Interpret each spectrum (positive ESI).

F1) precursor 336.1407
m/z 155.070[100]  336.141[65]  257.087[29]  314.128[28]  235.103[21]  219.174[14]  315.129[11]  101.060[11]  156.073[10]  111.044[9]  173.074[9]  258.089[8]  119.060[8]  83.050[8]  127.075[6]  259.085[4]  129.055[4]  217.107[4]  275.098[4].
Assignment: Low-mass fragments fit 119.060 C7H7N2+, 83.050 C5H7O+. No formula scored well. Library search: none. Eluted at 295 s.

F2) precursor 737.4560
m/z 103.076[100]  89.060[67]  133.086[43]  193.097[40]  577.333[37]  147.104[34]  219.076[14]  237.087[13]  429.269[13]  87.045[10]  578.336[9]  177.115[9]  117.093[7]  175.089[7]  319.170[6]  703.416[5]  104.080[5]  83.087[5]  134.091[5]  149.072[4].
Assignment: Low-mass fragments fit 89.060 C4H9O2+, 87.045 C4H7O2+. No formula scored well. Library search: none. Eluted at 249 s.

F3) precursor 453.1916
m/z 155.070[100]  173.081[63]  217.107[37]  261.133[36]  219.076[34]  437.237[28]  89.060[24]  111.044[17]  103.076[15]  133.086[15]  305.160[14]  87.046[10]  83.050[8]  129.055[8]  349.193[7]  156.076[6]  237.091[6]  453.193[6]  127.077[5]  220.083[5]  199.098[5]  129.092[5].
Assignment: Low-mass fragments fit 89.060 C4H9O2+, 83.050 C5H7O+. No formula scored well. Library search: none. Eluted at 224 s.

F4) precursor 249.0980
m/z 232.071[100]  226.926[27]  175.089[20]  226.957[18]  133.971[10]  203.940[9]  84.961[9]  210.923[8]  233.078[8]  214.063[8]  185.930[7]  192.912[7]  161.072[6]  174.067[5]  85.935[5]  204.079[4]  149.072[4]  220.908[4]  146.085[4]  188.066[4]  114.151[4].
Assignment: Neutral losses: NH3 to 232.071. Tentative formulas, best first: C11H13N4O3+, score 0.82. The first would be C11H12N4O3 as [M+H]+. If C11H13N4O3+: fragments: 232.071 C11H10N3O3+, 174.067 C9H8N3O+, 161.072 C9H9N2O+, 149.072 C8H9N2O+. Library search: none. Eluted at 73 s.

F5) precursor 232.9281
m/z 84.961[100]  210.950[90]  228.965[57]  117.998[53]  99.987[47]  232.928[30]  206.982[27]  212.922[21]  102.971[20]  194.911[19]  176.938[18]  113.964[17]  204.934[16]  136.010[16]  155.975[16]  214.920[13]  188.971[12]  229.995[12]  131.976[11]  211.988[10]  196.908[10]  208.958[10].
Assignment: Reads as inorganic or metal-containing ion. Estimated probability 0.80. Eluted at 669 s.

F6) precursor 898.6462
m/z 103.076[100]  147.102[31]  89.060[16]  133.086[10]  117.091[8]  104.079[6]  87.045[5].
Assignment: Low-mass fragments fit 89.060 C4H9O2+, 87.045 C4H7O2+. No formula scored well. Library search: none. Eluted at 518 s.

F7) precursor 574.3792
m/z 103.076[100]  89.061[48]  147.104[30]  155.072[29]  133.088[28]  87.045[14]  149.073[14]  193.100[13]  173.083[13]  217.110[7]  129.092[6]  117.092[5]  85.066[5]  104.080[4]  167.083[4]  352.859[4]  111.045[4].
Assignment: Low-mass fragments fit 129.092 C7H13O2+, 117.092 C6H13O2+. No formula scored well. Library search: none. Eluted at 293 s.

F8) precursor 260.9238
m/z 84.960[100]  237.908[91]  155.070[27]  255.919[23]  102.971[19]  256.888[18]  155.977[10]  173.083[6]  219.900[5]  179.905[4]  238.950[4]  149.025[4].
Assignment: Reads as inorganic or metal-containing ion. Estimated probability 0.80. Eluted at 668 s.

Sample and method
Source: Homo sapiens
Mass spectrometer: Q Exactive
Study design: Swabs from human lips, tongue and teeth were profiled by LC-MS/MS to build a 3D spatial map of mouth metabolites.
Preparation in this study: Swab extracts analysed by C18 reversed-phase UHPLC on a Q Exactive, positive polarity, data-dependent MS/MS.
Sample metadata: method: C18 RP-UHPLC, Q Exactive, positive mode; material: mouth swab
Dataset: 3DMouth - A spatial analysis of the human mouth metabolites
